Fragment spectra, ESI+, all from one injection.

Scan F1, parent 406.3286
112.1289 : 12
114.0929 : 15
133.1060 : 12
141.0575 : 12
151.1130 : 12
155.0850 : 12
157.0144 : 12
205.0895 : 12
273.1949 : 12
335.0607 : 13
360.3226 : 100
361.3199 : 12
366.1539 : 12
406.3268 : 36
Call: Neutral losses: CH2O2 to 360.3226. Ranked ion formulas (unconfirmed): C25H44NO3+ 0.39; C20H44N3O5+ 0.36. RT = 2.8 min

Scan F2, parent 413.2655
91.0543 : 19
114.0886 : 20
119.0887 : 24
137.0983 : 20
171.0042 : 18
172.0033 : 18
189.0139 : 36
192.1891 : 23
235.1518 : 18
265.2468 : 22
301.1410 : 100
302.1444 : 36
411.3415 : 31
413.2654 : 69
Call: Best ion formula, uncertain: C24H38NaO4+. RT = 2.8 min

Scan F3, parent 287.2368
105.0710 : 16 C8H9+ (C12H22O lost)
107.0857 : 20 C8H11+ (C12H20O lost)
121.1047 : 17
133.0995 : 17 C10H13+ (C10H18O lost)
135.1149 : 18
147.1157 : 34 C11H15+ (C9H16O lost)
157.1015 : 16 C12H13+ (C8H18O lost)
161.1313 : 18 C12H17+ (C8H14O lost)
171.1182 : 35 C13H15+ (C7H16O lost)
173.1331 : 17 C13H17+ (C7H14O lost)
199.1479 : 17 C15H19+ (C5H12O lost)
269.2260 : 30 C20H29+ (H2O lost)
285.2198 : 37
287.2368 : 100 precursor
Call: The ion is C20H31O+. RT = 2.9 min

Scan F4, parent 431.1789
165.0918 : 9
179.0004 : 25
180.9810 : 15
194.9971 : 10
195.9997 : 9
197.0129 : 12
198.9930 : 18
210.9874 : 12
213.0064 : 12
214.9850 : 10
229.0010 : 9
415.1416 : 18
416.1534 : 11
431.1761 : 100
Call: Unassigned. RT = 3.1 min

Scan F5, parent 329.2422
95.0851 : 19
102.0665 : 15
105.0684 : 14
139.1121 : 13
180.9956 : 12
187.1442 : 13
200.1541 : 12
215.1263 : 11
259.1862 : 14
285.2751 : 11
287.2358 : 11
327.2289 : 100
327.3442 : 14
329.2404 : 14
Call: Ranked ion formulas (unconfirmed): C17H33N2O4+ 0.26. RT = 3.1 min

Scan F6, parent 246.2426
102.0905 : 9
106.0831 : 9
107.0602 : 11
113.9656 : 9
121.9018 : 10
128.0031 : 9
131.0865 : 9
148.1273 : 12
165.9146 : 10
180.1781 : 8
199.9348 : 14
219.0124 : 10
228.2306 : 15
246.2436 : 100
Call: Best ion formula, uncertain: C14H32NO2+. RT = 5.8 min

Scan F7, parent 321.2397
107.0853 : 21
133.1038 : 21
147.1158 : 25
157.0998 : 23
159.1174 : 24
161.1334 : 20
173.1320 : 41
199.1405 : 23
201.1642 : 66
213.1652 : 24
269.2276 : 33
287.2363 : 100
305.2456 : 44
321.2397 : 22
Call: Ranked ion formulas (unconfirmed): C20H33O3+ 0.27. RT = 6.7 min

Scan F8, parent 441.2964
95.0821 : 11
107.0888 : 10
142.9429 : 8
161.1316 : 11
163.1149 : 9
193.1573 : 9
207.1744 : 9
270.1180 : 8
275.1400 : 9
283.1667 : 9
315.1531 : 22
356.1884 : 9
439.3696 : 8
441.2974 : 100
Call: Best ion formula, uncertain: C26H42NaO4+. The call may need more than this one scan. RT = 6.7 min

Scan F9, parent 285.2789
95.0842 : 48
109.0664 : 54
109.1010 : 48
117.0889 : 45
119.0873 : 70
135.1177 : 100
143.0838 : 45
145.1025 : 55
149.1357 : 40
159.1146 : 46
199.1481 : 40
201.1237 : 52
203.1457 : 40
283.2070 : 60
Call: Best ion formula, uncertain: C18H37O2+. Much of the strong signal is not assigned to this ion. RT = 6.8 min

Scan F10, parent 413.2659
107.0869 : 7 C8H11+
115.0759 : 8 C6H11O2+
119.0873 : 16 C9H11+
131.0841 : 8
171.0058 : 17
172.9126 : 9
189.0147 : 25 C8H6NaO4+
214.9803 : 7
301.1403 : 70 C16H22NaO4+ (C8H16 lost)
302.1379 : 19
345.3113 : 8
366.4129 : 8
410.4694 : 16
413.2629 : 100 precursor
Call: [M+Na]+ of C24H38O4; a weak lead is Diisooctyl phthalate, CC(C)CCCCCOC(=O)c1ccccc1C(=O)OCCCCCC(C)C or something close to it. RT = 7.0 min.
Chance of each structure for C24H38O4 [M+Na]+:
- Dioctyl Phthalate, CCCCCCCCOC(=O)c1ccccc1C(=O)OCCCCCCCC 0.30
- Diisooctyl phthalate, CC(C)CCCCCOC(=O)c1ccccc1C(=O)OCCCCCC(C)C 0.22
- CCCCCCC(C)OC(=O)c1ccccc1C(=O)OC(C)CCCCCC 0.08
- none of these 0.40

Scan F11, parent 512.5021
151.9573 : 9
185.9902 : 8
228.2336 : 16 C14H30NO+
244.8797 : 10
256.2620 : 100 C16H34NO+
257.2519 : 14
282.9531 : 8
283.2635 : 85 C18H35O2+
284.2693 : 11
285.2985 : 8
301.1485 : 9
464.5300 : 10
468.3981 : 9
512.5011 : 49 precursor
Call: Best ion formula, uncertain: C32H66NO3+. RT = 7.1 min

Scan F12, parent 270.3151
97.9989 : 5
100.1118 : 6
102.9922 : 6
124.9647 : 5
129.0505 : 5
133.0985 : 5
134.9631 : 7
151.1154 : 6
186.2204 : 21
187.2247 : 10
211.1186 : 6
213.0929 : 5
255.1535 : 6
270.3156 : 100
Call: Best ion formula, uncertain: C18H40N+. RT = 10.2 min

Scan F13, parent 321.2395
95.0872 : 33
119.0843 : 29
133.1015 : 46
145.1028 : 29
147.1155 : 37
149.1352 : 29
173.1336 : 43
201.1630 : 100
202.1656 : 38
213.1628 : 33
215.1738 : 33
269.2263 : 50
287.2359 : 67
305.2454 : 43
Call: By mass alone: 95.0872 C7H11+. Ranked ion formulas (unconfirmed): C20H33O3+ 0.17. RT = 10.7 min

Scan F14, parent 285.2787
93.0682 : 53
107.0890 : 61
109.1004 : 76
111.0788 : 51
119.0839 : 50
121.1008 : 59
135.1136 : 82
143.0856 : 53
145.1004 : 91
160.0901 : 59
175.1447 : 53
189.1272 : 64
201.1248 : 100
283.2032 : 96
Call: Best ion formula, uncertain: C18H37O2+. A better scan would help confirm this. Much of the strong signal is not assigned to this ion. RT = 10.8 min

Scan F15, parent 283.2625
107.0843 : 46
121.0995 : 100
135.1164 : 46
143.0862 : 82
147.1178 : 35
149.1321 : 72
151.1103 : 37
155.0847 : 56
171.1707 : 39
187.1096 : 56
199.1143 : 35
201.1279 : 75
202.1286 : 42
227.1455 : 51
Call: Best ion formula, uncertain: C18H35O2+. Much of the strong signal is not assigned to this ion. RT = 10.8 min

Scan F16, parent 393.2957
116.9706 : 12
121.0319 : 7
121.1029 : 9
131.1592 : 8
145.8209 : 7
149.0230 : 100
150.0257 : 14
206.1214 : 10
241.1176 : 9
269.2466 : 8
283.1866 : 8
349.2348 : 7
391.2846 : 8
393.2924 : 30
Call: Best ion formula, uncertain: C22H42NaO4+. A better scan would help confirm this. RT = 11.0 min

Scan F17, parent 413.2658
111.0453 : 9 C6H7O2+
111.0956 : 8
119.0855 : 12 C9H11+
145.0658 : 8 C10H9O+
163.1124 : 8 C11H15O+
171.0043 : 9
189.0137 : 22 C8H6NaO4+
284.8147 : 8
301.1411 : 60 C16H22NaO4+ (C8H16 lost)
302.1406 : 20
309.2248 : 8 C22H29O+ (C2H9NaO3 lost)
319.1534 : 11
372.2146 : 8
413.2650 : 100 precursor
Call: [M+Na]+ of C24H38O4; a weak lead is Dioctyl Phthalate, CCCCCCCCOC(=O)c1ccccc1C(=O)OCCCCCCCC or something close to it. RT = 11.0 min.
Chance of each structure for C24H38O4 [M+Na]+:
- Dioctyl Phthalate, CCCCCCCCOC(=O)c1ccccc1C(=O)OCCCCCCCC 0.56
- Diisooctyl phthalate, CC(C)CCCCCOC(=O)c1ccccc1C(=O)OCCCCCC(C)C 0.11
- none of these 0.33

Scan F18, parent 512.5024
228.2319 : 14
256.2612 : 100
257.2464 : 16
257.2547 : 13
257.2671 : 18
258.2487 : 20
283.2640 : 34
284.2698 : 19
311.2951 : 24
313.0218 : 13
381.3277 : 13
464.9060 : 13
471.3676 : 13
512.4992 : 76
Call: Best ion formula, uncertain: C32H66NO3+. RT = 11.1 min

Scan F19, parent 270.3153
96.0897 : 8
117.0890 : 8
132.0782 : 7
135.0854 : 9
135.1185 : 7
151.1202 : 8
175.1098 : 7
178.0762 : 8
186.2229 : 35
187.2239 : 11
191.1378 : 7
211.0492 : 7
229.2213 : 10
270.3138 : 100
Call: Best ion formula, uncertain: C18H40N+. RT = 14.2 min

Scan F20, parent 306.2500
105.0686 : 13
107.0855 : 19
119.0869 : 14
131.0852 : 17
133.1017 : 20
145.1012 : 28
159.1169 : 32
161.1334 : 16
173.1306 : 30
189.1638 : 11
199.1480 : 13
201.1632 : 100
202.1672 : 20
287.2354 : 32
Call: Best ion formula, uncertain: C20H33O2+. The selected precursor is its M+1 isotope peak. RT = 14.7 min

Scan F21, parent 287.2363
109.1003 : 12 C8H13+ (C12H18O lost)
119.0852 : 18 C9H11+ (C11H20O lost)
133.1039 : 16
135.1191 : 13
147.1186 : 16 C11H15+ (C9H16O lost)
157.1004 : 14 C12H13+ (C8H18O lost)
161.0956 : 31 C11H13O+ (C9H18 lost)
161.1327 : 11 C12H17+ (C8H14O lost)
163.1135 : 11 C11H15O+ (C9H16 lost)
191.1425 : 11 C13H19O+ (C7H12 lost)
229.1940 : 16 C17H25+ (C3H6O lost)
269.2272 : 17 C20H29+ (H2O lost)
285.2198 : 48
287.2361 : 100 precursor
Call: The ion is C20H31O+. RT = 14.9 min

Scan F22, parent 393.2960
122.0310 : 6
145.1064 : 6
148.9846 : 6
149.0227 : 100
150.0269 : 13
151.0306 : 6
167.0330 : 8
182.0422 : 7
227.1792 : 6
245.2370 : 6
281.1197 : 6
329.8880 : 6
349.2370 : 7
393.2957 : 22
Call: Best ion formula, uncertain: C22H42NaO4+. The call may need more than this one scan. RT = 15.0 min

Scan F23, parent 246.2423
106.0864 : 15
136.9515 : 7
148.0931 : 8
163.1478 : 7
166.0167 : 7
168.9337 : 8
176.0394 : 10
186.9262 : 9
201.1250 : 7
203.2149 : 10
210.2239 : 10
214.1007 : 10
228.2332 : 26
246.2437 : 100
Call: Best ion formula, uncertain: C14H32NO2+. RT = 17.8 min

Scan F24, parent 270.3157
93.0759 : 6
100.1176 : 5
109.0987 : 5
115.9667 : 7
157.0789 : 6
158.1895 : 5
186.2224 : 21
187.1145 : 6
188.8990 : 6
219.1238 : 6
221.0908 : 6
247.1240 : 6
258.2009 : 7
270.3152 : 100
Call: Best ion formula, uncertain: C18H40N+. RT = 18.2 min

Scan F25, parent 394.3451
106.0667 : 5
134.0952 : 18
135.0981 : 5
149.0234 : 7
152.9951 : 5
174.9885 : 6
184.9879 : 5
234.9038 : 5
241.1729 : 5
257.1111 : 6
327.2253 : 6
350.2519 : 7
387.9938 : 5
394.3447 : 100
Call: Best ion formula, uncertain: C28H44N+. A better scan would help confirm this. RT = 18.6 min

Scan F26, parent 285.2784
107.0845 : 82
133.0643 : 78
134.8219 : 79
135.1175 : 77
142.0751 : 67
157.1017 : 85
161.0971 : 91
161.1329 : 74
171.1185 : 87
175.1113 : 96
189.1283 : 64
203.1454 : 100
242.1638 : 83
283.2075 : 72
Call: Best ion formula, uncertain: C18H37O2+. A better scan would help confirm this. Much of the strong signal is not assigned to this ion. RT = 18.7 min

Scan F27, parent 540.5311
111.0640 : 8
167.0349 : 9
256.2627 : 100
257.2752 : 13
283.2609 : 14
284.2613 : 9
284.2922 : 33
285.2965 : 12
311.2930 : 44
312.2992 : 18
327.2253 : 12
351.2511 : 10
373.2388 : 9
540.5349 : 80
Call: Ranked ion formulas (unconfirmed): C34H70NO3+ 0.82. If right, neutral C34H69NO3, [M+H]+. Assuming C34H70NO3+: fragment formulas: 311.2930 C20H39O2+, 284.2922 C18H38NO+, 284.2613 C17H34NO2+, 283.2609 C18H35O2+, 256.2627 C16H34NO+. RT = 18.8 min

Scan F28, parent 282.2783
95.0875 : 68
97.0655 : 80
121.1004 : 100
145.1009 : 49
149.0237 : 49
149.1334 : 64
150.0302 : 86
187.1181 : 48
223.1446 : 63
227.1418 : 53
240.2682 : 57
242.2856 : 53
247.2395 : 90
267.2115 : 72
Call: Best ion formula, uncertain: C18H36NO+. Much of the strong signal is not assigned to this ion. RT = 18.9 min

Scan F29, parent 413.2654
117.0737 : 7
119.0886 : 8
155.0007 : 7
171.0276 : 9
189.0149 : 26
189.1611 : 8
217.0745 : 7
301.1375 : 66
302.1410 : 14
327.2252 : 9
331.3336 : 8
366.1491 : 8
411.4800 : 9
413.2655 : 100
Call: The ion is C24H38NaO4+. RT = 19.0 min

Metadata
Acquired on: maXis
Study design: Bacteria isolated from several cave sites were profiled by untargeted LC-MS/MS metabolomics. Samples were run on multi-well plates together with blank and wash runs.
Run type: blank
Data set: Cave Bacteria Metabolic Profiling
Keywords: Cave Bacteria
